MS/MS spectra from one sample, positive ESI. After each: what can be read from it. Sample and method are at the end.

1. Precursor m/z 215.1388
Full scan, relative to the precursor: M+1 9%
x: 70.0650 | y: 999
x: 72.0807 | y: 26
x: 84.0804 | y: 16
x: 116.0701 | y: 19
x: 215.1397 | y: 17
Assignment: [M+H]+ of C10H18N2O3; probably H-Pro-Val-OH, CC(C)C(NC(=O)C1CCCN1)C(=O)O or a near isomer. Likely class: Carboxylic acids and derivatives. Observed at 11.5 min. Energy setting: 50.
Candidates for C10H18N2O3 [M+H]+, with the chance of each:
H-Pro-Val-OH, CC(C)C(NC(=O)C1CCCN1)C(=O)O (0.78)
not listed (0.22)
Peaks:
m/z 70.0650 C4H8N+
m/z 215.1397 C10H19N2O3+ (precursor)

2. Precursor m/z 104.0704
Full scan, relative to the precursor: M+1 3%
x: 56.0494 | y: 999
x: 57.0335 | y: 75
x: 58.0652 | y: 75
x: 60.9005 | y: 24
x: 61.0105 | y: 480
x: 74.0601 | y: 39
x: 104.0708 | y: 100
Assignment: Ion C4H10NO2+, likely [M+H]+ of C4H9NO2; structure open. Observed at 11.5 min. Energy setting: 50.
Candidates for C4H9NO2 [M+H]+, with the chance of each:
(3-aminooxetan-3-yl)methanol, NC1(CO)COC1 (0.11)
not listed (0.89)
Peaks:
m/z 56.0494 C3H6N+ (CH4O2 lost)
m/z 57.0335 C3H5O+ (CH5NO lost)
m/z 58.0652 C3H8N+ (CH2O2 lost)
m/z 104.0708 C4H10NO2+ (precursor)

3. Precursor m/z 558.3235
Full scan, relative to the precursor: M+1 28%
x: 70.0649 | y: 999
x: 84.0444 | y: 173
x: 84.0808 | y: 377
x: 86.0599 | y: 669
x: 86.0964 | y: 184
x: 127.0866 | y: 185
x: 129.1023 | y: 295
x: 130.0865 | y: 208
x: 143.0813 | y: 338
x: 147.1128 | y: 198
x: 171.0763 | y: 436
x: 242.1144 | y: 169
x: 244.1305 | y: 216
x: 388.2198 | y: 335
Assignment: Tentative composition C24H44N7O8+. Observed at 11.5 min. Energy setting: 50.
Peaks:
m/z 70.0649 C4H8N+
m/z 84.0444 C4H6NO+
m/z 84.0808 C5H10N+
m/z 86.0599 C4H8NO+
m/z 86.0964 C5H12N+
m/z 127.0866 C6H11N2O+
m/z 129.1023 C6H13N2O+
m/z 130.0865 C6H12NO2+
m/z 143.0813 C6H11N2O2+
m/z 147.1128 C6H15N2O2+
m/z 171.0763 C7H11N2O3+
m/z 242.1144 C11H12N7+
m/z 244.1305 C11H14N7+

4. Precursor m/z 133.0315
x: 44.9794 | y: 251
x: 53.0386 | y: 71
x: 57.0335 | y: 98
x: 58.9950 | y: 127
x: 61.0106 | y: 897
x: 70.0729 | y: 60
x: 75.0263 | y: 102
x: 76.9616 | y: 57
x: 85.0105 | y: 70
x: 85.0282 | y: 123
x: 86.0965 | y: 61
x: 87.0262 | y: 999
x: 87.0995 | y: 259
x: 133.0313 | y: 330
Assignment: Ion C5H9O2S+, likely [M+H]+ of C5H8O2S; structure open. The spectrum may be mixed. Observed at 11.5 min. Energy setting: 50.
Candidates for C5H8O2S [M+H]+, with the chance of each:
3-methylsulfanyloxolan-2-one, CSC1CCOC1=O (0.19)
not listed (0.81)
Peaks:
m/z 44.9794 CHS+ (C4H8O2 lost)
m/z 53.0386 C4H5+ (CH4O2S lost)
m/z 57.0335 C3H5O+ (C2H4OS lost)
m/z 58.9950 C2H3S+ (C3H6O2 lost)
m/z 61.0106 C2H5S+ (C3H4O2 lost)
m/z 75.0263 C3H7S+ (C2H2O2 lost)
m/z 85.0105 C4H5S+ (CH4O2 lost)
m/z 85.0282 C4H5O2+ (CH4S lost)
m/z 87.0262 C4H7S+ (CH2O2 lost)
m/z 133.0313 C5H9O2S+ (precursor)

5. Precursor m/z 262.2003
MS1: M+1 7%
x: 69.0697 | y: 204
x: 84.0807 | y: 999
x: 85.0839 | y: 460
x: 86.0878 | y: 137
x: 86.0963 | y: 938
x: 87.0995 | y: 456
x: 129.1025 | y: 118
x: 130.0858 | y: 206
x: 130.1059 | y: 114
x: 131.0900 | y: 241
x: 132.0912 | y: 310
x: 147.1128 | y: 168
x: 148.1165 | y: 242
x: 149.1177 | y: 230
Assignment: Low-mass fragments fit 130.0858 C6H12NO2+, 86.0963 C5H12N+, 84.0807 C5H10N+, 69.0697 C5H9+. Commonly read as 86.0963 (leucine or isoleucine immonium), 84.0807 (lysine or pipecolate immonium), though other structures fit. No confident formula. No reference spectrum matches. Observed at 11.5 min. Energy setting: 50.

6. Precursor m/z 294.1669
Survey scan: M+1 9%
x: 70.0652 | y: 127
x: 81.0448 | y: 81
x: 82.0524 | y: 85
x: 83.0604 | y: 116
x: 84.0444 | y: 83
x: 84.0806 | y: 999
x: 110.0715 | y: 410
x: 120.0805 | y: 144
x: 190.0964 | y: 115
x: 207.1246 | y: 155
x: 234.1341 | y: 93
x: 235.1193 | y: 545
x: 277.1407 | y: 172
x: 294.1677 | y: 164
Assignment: Tentative composition C12H20N7O2+. Observed at 11.5 min. Energy setting: 50.
Peaks:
m/z 70.0652 C4H8N+
m/z 81.0448 C4H5N2+
m/z 83.0604 C4H7N2+
m/z 84.0444 C4H6NO+
m/z 84.0806 C5H10N+
m/z 110.0715 C5H8N3+
m/z 120.0805 C8H10N+
m/z 190.0964 C10H12N3O+
m/z 207.1246 C10H15N4O+ (C2H5N3O lost)
m/z 234.1341 C11H16N5O+ (CH4N2O lost)
m/z 235.1193 C11H15N4O2+ (CH5N3 lost)
m/z 277.1407 C12H17N6O2+ (NH3 lost)
m/z 294.1677 C12H20N7O2+ (precursor)

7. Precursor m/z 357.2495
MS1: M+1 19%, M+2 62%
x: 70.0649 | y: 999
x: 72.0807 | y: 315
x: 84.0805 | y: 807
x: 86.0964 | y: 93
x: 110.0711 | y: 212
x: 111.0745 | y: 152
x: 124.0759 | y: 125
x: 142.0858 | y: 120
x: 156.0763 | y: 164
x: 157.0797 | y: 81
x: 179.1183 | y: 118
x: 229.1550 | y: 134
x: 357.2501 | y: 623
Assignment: Ion C17H33N4O4+, likely [M+H]+ of C17H32N4O4; structure open. Observed at 11.5 min. Energy setting: 50.
Peaks:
m/z 70.0649 C4H8N+
m/z 72.0807 C4H10N+
m/z 84.0805 C5H10N+
m/z 86.0964 C5H12N+
m/z 110.0711 C5H8N3+
m/z 124.0759 C7H10NO+
m/z 142.0858 C7H12NO2+
m/z 156.0763 C6H10N3O2+
m/z 179.1183 C10H15N2O+
m/z 229.1550 C11H21N2O3+
m/z 357.2501 C17H33N4O4+ (precursor)

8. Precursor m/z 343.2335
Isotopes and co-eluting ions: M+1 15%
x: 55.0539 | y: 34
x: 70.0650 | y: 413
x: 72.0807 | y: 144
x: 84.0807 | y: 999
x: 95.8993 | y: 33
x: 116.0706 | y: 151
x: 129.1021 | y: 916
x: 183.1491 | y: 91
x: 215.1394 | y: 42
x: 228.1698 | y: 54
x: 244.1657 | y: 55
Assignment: [M+H]+ of C16H30N4O4; a weak lead is Lys-Val-Pro, CC(C)C(NC(=O)C(N)CCCCN)C(=O)N1CCCC1C(=O)O or something close to it. Likely class: Carboxylic acids and derivatives. Observed at 11.5 min. Energy setting: 50.
Candidates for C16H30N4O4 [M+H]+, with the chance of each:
Lys-Val-Pro, CC(C)C(NC(=O)C(N)CCCCN)C(=O)N1CCCC1C(=O)O (0.38)
Val-Lys-Pro, CC(C)C(N)C(=O)NC(CCCCN)C(=O)N1CCCC1C(=O)O (0.03)
not listed (0.59)
Peaks:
m/z 70.0650 C4H8N+
m/z 72.0807 C4H10N+
m/z 84.0807 C5H10N+
m/z 116.0706 C5H10NO2+
m/z 129.1021 C6H13N2O+
m/z 183.1491 C10H19N2O+
m/z 215.1394 C10H19N2O3+
m/z 228.1698 C11H22N3O2+
m/z 244.1657 C11H22N3O3+ (C5H9NO lost)

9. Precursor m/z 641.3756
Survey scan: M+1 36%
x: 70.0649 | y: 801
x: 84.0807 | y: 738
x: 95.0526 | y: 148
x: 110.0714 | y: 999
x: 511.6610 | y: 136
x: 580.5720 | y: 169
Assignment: [M+H]+ of C32H48N8O6; a weak lead is CCC(C)C(NC(=O)C(N)CCCCN)C(=O)NC(Cc1cnc[nH]1)C(=O)N1CCCC1C(=O)NC(Cc1ccccc1)C(=O)O or something close to it. Likely class: Polypeptides. Observed at 11.5 min. Energy setting: 50.
Candidates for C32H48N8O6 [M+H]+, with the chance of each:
CCC(C)C(NC(=O)C(N)CCCCN)C(=O)NC(Cc1cnc[nH]1)C(=O)N1CCCC1C(=O)NC(Cc1ccccc1)C(=O)O (0.13)
not listed (0.87)
Peaks:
m/z 70.0649 C4H8N+
m/z 84.0807 C5H10N+
m/z 110.0714 C5H8N3+

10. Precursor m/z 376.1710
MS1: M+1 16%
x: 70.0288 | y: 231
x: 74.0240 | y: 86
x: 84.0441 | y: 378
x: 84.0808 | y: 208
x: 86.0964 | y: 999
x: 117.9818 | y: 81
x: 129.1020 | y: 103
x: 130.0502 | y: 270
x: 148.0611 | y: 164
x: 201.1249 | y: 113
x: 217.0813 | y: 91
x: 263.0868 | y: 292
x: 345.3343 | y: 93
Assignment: Ion C15H26N3O8+, likely [M+H]+ of C15H25N3O8; structure open. Observed at 11.5 min. Energy setting: 50.
Candidates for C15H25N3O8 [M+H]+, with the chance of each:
Leu-Asp-Glu, CC(C)CC(N)C(=O)NC(CC(=O)O)C(=O)NC(CCC(=O)O)C(=O)O (0.13)
Ile-Asp-Glu, CCC(C)C(N)C(=O)NC(CC(=O)O)C(=O)NC(CCC(=O)O)C(=O)O (0.08)
not listed (0.79)
Peaks:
m/z 70.0288 C3H4NO+
m/z 74.0240 C2H4NO2+
m/z 84.0441 C4H6NO+
m/z 84.0808 C5H10N+
m/z 86.0964 C5H12N+
m/z 129.1020 C6H13N2O+
m/z 130.0502 C5H8NO3+
m/z 148.0611 C5H10NO4+
m/z 201.1249 C12H15N3+•
m/z 217.0813 C8H13N2O5+
m/z 263.0868 C9H15N2O7+

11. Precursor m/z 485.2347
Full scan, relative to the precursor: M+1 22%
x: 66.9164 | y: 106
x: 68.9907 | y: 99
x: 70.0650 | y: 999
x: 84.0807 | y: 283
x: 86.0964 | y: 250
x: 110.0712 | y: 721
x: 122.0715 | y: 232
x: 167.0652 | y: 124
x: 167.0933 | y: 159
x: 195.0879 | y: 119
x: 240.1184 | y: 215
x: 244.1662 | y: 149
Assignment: Ion formula C20H33N6O8+; adduct and structure open. Likely class: Polypeptides. This scan alone may not settle the call. Observed at 11.5 min. Energy setting: 50.
Peaks:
m/z 70.0650 C4H8N+
m/z 84.0807 C5H10N+
m/z 86.0964 C5H12N+
m/z 110.0712 C5H8N3+
m/z 122.0715 C6H8N3+
m/z 167.0652 C4H11N2O5+
m/z 167.0933 C7H11N4O+
m/z 195.0879 C8H11N4O2+
m/z 240.1184 C7H18N3O6+
m/z 244.1662 C11H22N3O3+

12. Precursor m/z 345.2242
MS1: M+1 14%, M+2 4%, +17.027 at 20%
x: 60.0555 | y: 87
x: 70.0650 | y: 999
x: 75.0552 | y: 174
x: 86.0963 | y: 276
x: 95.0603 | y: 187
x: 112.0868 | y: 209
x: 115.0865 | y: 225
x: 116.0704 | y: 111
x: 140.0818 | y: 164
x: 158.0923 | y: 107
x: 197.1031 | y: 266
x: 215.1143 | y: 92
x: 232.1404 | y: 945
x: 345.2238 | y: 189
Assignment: [M+H]+ of C14H28N6O4; a weak lead is Gly-Arg-Ile, CCC(C)C(NC(=O)C(CCCN=C(N)N)NC(=O)CN)C(=O)O or something close to it. Likely class: Polypeptides. Observed at 11.5 min. Energy setting: 50.
Peaks:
m/z 70.0650 C4H8N+
m/z 75.0552 C2H7N2O+
m/z 86.0963 C5H12N+
m/z 95.0603 C5H7N2+
m/z 112.0868 C5H10N3+
m/z 115.0865 C5H11N2O+
m/z 116.0704 C5H10NO2+
m/z 140.0818 C6H10N3O+
m/z 158.0923 C6H12N3O2+
m/z 197.1031 C8H13N4O2+
m/z 215.1143 C8H15N4O3+
m/z 232.1404 C8H18N5O3+
m/z 345.2238 C14H29N6O4+ (precursor)

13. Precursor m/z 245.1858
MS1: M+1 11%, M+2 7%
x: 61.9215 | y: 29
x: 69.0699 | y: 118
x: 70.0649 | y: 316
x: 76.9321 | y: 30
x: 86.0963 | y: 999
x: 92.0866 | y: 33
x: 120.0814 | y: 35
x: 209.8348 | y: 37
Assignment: [M+H]+ of C12H24N2O3; a weak lead is H-Leu-Ile-OH, CCC(C)C(NC(=O)C(N)CC(C)C)C(=O)O or something close to it. Likely class: Carboxylic acids and derivatives. Observed at 11.5 min. Energy setting: 50.
Peaks:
m/z 69.0699 C5H9+
m/z 70.0649 C4H8N+
m/z 86.0963 C5H12N+

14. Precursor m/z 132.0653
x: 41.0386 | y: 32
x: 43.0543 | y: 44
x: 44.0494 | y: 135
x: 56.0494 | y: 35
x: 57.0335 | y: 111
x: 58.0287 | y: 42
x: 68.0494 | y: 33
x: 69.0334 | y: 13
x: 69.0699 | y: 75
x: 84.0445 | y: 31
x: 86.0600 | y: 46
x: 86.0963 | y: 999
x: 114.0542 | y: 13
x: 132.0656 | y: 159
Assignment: Ion formula C5H10NO3+; adduct and structure open. Much of the strong signal is not assigned to this ion. The spectrum may be mixed. Observed at 11.5 min. Energy setting: 50.

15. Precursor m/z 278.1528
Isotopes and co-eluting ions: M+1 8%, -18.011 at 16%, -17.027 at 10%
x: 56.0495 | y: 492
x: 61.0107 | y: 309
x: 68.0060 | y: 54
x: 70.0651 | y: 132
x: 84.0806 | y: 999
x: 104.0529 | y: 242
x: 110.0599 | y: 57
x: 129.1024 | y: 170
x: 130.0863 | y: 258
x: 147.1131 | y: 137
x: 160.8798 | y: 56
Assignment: [M+H]+ of C11H23N3O3S; a weak lead is methionyllysine, CSCCC(N)C(=O)NC(CCCCN)C(=O)O or something close to it. Likely class: Carboxylic acids and derivatives. Observed at 11.5 min. Energy setting: 50.
Candidates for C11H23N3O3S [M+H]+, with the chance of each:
methionyllysine, CSCCC(N)C(=O)NC(CCCCN)C(=O)O (0.66)
not listed (0.34)
Peaks:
m/z 56.0495 C3H6N+
m/z 61.0107 C2H5S+
m/z 70.0651 C4H8N+
m/z 84.0806 C5H10N+
m/z 104.0529 C4H10NS+
m/z 110.0599 C6H8NO+
m/z 129.1024 C6H13N2O+
m/z 130.0863 C6H12NO2+
m/z 147.1131 C6H15N2O2+

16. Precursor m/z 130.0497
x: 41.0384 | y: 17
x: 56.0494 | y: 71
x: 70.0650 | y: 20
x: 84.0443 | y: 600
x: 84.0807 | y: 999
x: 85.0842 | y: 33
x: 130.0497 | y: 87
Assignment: Ion formula C5H8NO3+; adduct and structure open. May be an in-source fragment. Much of the strong signal is not assigned to this ion. Observed at 11.5 min. Energy setting: 50.

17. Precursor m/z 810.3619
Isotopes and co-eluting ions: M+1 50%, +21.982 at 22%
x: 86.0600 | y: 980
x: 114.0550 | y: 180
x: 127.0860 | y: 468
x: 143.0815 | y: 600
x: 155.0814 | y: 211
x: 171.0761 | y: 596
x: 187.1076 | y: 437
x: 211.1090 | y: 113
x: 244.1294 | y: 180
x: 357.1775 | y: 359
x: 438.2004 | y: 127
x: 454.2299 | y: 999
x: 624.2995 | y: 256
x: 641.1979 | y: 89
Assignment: Ion C34H52N9O14+, likely [M+H]+ of C34H51N9O14; structure open. Observed at 11.5 min. Energy setting: 50.
Candidates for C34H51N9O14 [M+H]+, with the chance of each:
CC(NC(=O)C1CCCN1C(=O)CNC(=O)C1CC(O)CN1C(=O)C1CCCN1C(=O)CNC(=O)C1CC(O)CN1C(=O)C(CCC(=O)O)NC(=O)CN)C(=O)O (in silico) (0.14)
not listed (0.86)
Peaks:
m/z 86.0600 C4H8NO+
m/z 114.0550 C5H8NO2+
m/z 127.0860 C6H11N2O+
m/z 143.0815 C6H11N2O2+
m/z 155.0814 C7H11N2O2+
m/z 171.0761 C7H11N2O3+
m/z 187.1076 C8H15N2O3+

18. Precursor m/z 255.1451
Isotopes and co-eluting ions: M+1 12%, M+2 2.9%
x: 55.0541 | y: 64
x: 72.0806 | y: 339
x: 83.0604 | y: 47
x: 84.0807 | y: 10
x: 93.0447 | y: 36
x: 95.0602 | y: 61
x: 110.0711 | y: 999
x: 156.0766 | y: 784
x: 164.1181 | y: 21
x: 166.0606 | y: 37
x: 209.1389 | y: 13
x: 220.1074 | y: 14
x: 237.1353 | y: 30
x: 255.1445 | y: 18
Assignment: [M+H]+ of C11H18N4O3; probably valylhistidine, CC(C)C(N)C(=O)NC(Cc1cnc[nH]1)C(=O)O or a near isomer. Likely class: Carboxylic acids and derivatives. Observed at 11.5 min. Energy setting: 50.
Candidates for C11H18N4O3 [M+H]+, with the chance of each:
valylhistidine, CC(C)C(N)C(=O)NC(Cc1cnc[nH]1)C(=O)O (0.73)
not listed (0.27)
Peaks:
m/z 55.0541 C4H7+
m/z 72.0806 C4H10N+
m/z 83.0604 C4H7N2+
m/z 95.0602 C5H7N2+
m/z 110.0711 C5H8N3+
m/z 156.0766 C6H10N3O2+ (C5H9NO lost)
m/z 255.1445 C11H19N4O3+ (precursor)

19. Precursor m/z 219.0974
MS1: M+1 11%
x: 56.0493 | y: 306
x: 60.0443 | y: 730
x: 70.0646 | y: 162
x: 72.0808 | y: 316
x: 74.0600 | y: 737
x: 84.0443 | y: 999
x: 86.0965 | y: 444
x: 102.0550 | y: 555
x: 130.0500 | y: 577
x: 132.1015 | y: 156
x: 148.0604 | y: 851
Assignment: [M+H]+ of C8H14N2O5; a weak lead is Alanine glutamate, CC(N)C(=O)NC(CCC(=O)O)C(=O)O or something close to it. Likely class: Carboxylic acids and derivatives. Observed at 11.5 min. Energy setting: 50.
Candidates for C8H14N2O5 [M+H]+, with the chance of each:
Alanine glutamate, CC(N)C(=O)NC(CCC(=O)O)C(=O)O (0.68)
not listed (0.32)
Peaks:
m/z 56.0493 C3H6N+
m/z 60.0443 C2H6NO+
m/z 70.0646 C4H8N+
m/z 72.0808 C4H10N+
m/z 74.0600 C3H8NO+
m/z 84.0443 C4H6NO+
m/z 86.0965 C5H12N+
m/z 102.0550 C4H8NO2+
m/z 130.0500 C5H8NO3+ (C3H7NO2 lost)
m/z 132.1015 C6H14NO2+ (C2HNO3 lost)
m/z 148.0604 C5H10NO4+ (C3H5NO lost)

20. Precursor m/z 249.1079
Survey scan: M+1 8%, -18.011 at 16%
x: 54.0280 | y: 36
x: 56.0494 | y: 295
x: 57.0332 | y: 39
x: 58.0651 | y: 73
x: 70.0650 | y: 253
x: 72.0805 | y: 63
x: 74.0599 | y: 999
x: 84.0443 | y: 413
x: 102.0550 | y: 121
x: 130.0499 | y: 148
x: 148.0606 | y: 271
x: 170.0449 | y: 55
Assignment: [M+H]+ of C9H16N2O6; a weak lead is Thr-Glu, CC(O)C(N)C(=O)NC(CCC(=O)O)C(=O)O or something close to it. Likely class: Carboxylic acids and derivatives. Observed at 11.5 min. Energy setting: 50.
Candidates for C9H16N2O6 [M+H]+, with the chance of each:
Thr-Glu, CC(O)C(N)C(=O)NC(CCC(=O)O)C(=O)O (0.42)
not listed (0.58)
Peaks:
m/z 56.0494 C3H6N+
m/z 58.0651 C3H8N+
m/z 70.0650 C4H8N+
m/z 72.0805 C4H10N+
m/z 74.0599 C3H8NO+
m/z 84.0443 C4H6NO+
m/z 102.0550 C4H8NO2+
m/z 130.0499 C5H8NO3+
m/z 148.0606 C5H10NO4+
m/z 170.0449 C7H8NO4+ (C2H9NO2 lost)

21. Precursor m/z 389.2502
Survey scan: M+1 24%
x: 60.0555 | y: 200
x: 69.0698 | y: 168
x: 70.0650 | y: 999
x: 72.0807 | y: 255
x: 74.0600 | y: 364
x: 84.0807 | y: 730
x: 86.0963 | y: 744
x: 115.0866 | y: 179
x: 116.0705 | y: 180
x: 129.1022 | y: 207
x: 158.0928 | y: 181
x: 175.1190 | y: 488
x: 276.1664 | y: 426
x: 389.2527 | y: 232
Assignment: [M+H]+ of C16H32N6O5; a weak lead is Ile-Thr-Arg, CCC(C)C(N)C(=O)NC(C(=O)NC(CCCN=C(N)N)C(=O)O)C(C)O or something close to it. Likely class: Polypeptides. Observed at 11.5 min. Energy setting: 50.
Candidates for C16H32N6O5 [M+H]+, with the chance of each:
Ile-Thr-Arg, CCC(C)C(N)C(=O)NC(C(=O)NC(CCCN=C(N)N)C(=O)O)C(C)O (0.33)
leucylthreonylarginine, CC(C)CC(N)C(=O)NC(C(=O)NC(CCCN=C(N)N)C(=O)O)C(C)O (0.03)
not listed (0.64)
Peaks:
m/z 69.0698 C5H9+
m/z 70.0650 C4H8N+
m/z 72.0807 C4H10N+
m/z 74.0600 C3H8NO+
m/z 84.0807 C5H10N+
m/z 86.0963 C5H12N+
m/z 115.0866 C5H11N2O+
m/z 116.0705 C5H10NO2+
m/z 129.1022 C6H13N2O+
m/z 158.0928 C6H12N3O2+
m/z 175.1190 C6H15N4O2+
m/z 276.1664 C10H22N5O4+
m/z 389.2527 C16H33N6O5+ (precursor)

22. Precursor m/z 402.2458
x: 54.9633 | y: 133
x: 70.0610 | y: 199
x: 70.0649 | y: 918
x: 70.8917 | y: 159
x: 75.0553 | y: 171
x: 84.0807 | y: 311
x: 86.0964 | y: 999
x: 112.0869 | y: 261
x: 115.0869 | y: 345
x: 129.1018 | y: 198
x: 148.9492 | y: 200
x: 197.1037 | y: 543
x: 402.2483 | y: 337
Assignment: Ion C16H32N7O5+, likely [M+H]+ of C16H31N7O5; structure open. This scan alone may not settle the call. Observed at 11.5 min. Energy setting: 50.
Peaks:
m/z 70.0649 C4H8N+
m/z 75.0553 C2H7N2O+
m/z 84.0807 C5H10N+
m/z 86.0964 C5H12N+
m/z 112.0869 C5H10N3+
m/z 115.0869 C5H11N2O+
m/z 129.1018 C6H13N2O+
m/z 197.1037 C8H13N4O2+
m/z 402.2483 C16H32N7O5+ (precursor)

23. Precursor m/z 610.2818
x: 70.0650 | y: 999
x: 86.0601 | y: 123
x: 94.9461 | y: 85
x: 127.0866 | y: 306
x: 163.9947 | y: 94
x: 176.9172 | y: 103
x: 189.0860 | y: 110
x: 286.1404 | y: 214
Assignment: [M+H]+ of C26H39N7O10; a weak lead is NCC(=O)N1CCCC1C(=O)N1CC(O)CC1C(=O)NCC(=O)N1CCCC1C(=O)N1CC(O)CC1C(=O)NCC(=O)O or something close to it. Likely class: Carboxylic acids and derivatives. Observed at 11.5 min. Energy setting: 50.
Candidates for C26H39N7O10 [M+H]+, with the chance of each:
NCC(=O)N1CCCC1C(=O)N1CC(O)CC1C(=O)NCC(=O)N1CCCC1C(=O)N1CC(O)CC1C(=O)NCC(=O)O (0.54)
not listed (0.46)
Peaks:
m/z 70.0650 C4H8N+
m/z 86.0601 C4H8NO+
m/z 127.0866 C6H11N2O+
m/z 189.0860 C7H13N2O4+
m/z 286.1404 C13H16N7O+

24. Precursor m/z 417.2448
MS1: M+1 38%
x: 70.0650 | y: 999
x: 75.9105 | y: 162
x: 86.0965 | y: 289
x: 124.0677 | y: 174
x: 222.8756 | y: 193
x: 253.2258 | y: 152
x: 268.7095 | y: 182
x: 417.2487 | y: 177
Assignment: Ion C17H33N6O6+, likely [M+H]+ of C17H32N6O6; structure open. This scan alone may not settle the call. Observed at 11.5 min. Energy setting: 50.
Peaks:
m/z 70.0650 C4H8N+
m/z 86.0965 C5H12N+
m/z 417.2487 C17H33N6O6+ (precursor)

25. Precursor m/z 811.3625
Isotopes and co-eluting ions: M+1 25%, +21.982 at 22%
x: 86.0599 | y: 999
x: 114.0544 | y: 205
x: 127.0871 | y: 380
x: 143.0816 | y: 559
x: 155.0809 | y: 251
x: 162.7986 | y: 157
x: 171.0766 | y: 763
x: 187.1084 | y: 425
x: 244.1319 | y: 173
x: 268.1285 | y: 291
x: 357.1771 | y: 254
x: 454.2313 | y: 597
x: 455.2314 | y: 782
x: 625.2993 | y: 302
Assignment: Tentative composition C34H52N9O14+. What was isolated is the M+1 isotope of that ion. Observed at 11.5 min. Energy setting: 50.

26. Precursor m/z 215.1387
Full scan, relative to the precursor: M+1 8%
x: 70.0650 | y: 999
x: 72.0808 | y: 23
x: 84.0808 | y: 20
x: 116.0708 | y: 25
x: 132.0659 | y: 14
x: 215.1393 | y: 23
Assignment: [M+H]+ of C10H18N2O3; probably H-Pro-Val-OH, CC(C)C(NC(=O)C1CCCN1)C(=O)O or a near isomer. Likely class: Carboxylic acids and derivatives. Observed at 11.5 min. Energy setting: 50.
Candidates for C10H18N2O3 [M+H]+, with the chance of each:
H-Pro-Val-OH, CC(C)C(NC(=O)C1CCCN1)C(=O)O (0.78)
not listed (0.22)
Peaks:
m/z 70.0650 C4H8N+
m/z 215.1393 C10H19N2O3+ (precursor)

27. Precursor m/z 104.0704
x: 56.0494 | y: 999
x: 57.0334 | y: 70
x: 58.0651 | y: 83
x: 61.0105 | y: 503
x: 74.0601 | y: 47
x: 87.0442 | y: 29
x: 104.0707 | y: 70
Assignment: Ion C4H10NO2+, likely [M+H]+ of C4H9NO2; structure open. Observed at 11.5 min. Energy setting: 50.
Candidates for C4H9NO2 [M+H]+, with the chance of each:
(3-aminooxetan-3-yl)methanol, NC1(CO)COC1 (0.11)
not listed (0.89)
Peaks:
m/z 56.0494 C3H6N+ (CH4O2 lost)
m/z 57.0334 C3H5O+ (CH5NO lost)
m/z 58.0651 C3H8N+ (CH2O2 lost)
m/z 74.0601 C3H8NO+ (CH2O lost)
m/z 104.0707 C4H10NO2+ (precursor)

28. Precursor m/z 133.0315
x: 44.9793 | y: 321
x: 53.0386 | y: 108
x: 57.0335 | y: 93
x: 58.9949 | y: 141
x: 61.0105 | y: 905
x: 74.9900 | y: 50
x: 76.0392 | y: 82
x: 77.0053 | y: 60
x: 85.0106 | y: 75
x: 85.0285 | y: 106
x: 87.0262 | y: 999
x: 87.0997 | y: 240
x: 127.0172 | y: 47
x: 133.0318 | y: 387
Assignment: Ion C5H9O2S+, likely [M+H]+ of C5H8O2S; structure open. The spectrum may be mixed. Observed at 11.5 min. Energy setting: 50.
Candidates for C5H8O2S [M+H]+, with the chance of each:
3-methylsulfanyloxolan-2-one, CSC1CCOC1=O (0.19)
not listed (0.81)
Peaks:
m/z 44.9793 CHS+ (C4H8O2 lost)
m/z 53.0386 C4H5+ (CH4O2S lost)
m/z 57.0335 C3H5O+ (C2H4OS lost)
m/z 58.9949 C2H3S+ (C3H6O2 lost)
m/z 61.0105 C2H5S+ (C3H4O2 lost)
m/z 74.9900 C2H3OS+ (C3H6O lost)
m/z 77.0053 C2H5OS+ (C3H4O lost)
m/z 85.0106 C4H5S+ (CH4O2 lost)
m/z 85.0285 C4H5O2+ (CH4S lost)
m/z 87.0262 C4H7S+ (CH2O2 lost)
m/z 133.0318 C5H9O2S+ (precursor)

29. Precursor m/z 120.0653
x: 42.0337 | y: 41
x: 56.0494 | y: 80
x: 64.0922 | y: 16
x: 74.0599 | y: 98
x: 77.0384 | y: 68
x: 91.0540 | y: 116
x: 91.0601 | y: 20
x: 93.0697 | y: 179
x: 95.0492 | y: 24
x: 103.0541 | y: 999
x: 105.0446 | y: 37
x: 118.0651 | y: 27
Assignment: Ion formula C4H10NO3+; adduct and structure open. The spectrum may be mixed. Observed at 11.5 min. Energy setting: 50.

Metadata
Source: Escherichia coli
Mass spectrometer: Thermo Orbitrap Exploris 240
Run details: time: 4 h; treatment: untreated growth control; material: culture supernatant; strain: clinical isolate
Dataset: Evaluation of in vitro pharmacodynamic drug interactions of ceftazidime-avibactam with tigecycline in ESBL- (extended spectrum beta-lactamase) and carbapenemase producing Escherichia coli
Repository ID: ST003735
